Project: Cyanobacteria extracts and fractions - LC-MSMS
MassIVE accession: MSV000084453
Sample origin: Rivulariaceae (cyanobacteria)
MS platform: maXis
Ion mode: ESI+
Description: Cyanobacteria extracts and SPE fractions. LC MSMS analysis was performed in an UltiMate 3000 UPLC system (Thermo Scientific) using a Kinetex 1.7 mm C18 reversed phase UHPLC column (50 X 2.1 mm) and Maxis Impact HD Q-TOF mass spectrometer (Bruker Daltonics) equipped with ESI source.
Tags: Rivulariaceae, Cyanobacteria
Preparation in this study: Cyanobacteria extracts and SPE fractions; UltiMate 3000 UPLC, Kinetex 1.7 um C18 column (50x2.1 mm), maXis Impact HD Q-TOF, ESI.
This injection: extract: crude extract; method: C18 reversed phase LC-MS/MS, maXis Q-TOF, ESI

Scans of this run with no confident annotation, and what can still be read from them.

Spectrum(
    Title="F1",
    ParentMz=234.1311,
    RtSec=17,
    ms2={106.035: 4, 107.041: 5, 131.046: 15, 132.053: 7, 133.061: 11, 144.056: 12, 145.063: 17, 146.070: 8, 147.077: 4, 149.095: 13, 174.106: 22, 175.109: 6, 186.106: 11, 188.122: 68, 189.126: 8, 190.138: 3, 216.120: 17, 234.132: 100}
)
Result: Precursor loses H2O to 216.120, CH2O2 to 188.122.

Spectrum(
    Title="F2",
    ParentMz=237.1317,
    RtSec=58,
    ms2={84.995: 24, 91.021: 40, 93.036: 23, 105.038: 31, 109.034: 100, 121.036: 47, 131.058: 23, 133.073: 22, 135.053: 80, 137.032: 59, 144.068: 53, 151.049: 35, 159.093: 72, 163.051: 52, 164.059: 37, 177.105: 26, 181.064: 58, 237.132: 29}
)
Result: Not annotated.

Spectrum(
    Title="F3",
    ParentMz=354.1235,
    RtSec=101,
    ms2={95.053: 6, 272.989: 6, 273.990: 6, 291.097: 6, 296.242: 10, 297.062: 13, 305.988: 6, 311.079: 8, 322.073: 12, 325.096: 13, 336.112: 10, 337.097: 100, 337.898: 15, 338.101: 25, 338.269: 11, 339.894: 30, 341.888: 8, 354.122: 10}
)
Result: Tentative formulas, best first: C20H15F3N3+ 0.74; C20H17N3NaO2+ 0.09. If right, neutral C20H14F3N3, [M+H]+. Under C20H15F3N3+: assigned ions: 337.097 C20H12F3N2+, 325.096 C19H12F3N2+, 311.079 C18H10F3N2+, 297.062 C17H8F3N2+.

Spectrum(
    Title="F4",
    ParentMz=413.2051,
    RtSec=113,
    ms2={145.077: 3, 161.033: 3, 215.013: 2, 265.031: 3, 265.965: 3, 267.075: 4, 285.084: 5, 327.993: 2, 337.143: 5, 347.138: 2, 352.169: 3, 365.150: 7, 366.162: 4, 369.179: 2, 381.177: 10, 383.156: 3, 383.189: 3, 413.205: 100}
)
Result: Precursor loses CH2O to 383.189, CH4O to 381.177.

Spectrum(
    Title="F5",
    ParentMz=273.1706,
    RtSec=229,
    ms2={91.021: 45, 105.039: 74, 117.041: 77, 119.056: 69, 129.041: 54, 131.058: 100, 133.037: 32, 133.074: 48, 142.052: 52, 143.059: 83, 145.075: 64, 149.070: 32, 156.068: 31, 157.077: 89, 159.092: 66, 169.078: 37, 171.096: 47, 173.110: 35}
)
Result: Unassigned.

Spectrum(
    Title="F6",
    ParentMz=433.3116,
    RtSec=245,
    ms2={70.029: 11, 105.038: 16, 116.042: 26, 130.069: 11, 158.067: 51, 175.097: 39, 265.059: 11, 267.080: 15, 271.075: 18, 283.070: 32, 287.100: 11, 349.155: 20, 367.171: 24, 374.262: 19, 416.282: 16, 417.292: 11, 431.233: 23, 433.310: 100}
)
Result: Precursor loses NH3 to 416.282. Fragments with one fitting formula: 70.029 C3H4NO+.

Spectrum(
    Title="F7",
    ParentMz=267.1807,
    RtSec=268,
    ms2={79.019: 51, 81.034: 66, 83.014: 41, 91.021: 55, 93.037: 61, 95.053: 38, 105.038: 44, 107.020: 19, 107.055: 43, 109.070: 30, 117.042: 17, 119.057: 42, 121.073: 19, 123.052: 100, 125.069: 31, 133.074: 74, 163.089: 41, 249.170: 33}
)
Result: Fragments with one fitting formula: 81.034 C5H5O+.

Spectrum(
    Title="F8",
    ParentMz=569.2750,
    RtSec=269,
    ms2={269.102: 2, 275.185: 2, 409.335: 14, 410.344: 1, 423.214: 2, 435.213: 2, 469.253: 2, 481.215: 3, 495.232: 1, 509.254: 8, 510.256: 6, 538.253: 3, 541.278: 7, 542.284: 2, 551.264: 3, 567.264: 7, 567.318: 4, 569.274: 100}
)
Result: Precursor loses CO to 541.278, C6H10O4 to 423.214.

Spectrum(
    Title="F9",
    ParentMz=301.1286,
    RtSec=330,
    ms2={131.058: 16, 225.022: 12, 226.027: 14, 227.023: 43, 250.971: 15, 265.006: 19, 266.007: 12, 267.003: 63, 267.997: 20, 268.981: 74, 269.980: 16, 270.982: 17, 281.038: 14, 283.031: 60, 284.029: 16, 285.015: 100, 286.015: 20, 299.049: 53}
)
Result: Unassigned.

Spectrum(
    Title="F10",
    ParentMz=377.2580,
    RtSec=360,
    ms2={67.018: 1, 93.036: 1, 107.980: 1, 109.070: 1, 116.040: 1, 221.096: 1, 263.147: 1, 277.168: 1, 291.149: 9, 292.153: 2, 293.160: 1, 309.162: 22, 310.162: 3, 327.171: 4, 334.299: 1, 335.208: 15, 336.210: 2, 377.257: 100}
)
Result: Ion formula probably C25H33N2O+.

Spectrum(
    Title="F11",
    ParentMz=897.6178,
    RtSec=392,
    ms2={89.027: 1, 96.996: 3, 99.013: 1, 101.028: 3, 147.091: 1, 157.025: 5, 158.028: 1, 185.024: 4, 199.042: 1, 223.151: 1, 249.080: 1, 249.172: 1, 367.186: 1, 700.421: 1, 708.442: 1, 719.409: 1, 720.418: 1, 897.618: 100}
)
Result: Fragments with one fitting formula: 147.091 C9H11N2+.

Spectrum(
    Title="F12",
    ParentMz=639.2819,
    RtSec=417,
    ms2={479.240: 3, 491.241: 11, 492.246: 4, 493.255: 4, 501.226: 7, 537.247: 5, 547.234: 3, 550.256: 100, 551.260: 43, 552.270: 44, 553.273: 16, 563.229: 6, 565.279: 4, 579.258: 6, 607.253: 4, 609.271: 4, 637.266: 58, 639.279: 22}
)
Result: Tentative formulas, best first: C28H48O14P+ 0.29.

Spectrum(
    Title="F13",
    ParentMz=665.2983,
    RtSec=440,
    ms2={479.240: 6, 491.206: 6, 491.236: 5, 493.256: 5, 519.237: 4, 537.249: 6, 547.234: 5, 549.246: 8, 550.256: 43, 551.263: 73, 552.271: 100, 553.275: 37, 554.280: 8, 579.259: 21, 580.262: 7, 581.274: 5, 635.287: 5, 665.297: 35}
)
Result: Tentative formulas, best first: C30H50O14P+ 0.29; C35H46NaO11+ 0.14.

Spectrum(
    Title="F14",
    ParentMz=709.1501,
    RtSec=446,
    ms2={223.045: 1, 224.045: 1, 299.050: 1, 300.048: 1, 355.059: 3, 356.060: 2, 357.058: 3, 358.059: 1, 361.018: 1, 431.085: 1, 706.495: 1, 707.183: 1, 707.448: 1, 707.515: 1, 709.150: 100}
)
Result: Tentative formulas, best first: C27H33O22+ 0.20; C34H29O17+ 0.12.

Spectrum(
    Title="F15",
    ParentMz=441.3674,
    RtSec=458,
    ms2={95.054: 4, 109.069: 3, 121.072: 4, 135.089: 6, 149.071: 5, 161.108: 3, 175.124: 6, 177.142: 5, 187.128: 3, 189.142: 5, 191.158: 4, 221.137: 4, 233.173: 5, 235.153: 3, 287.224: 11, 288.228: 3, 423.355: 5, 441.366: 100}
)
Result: Precursor loses H2O to 423.355.
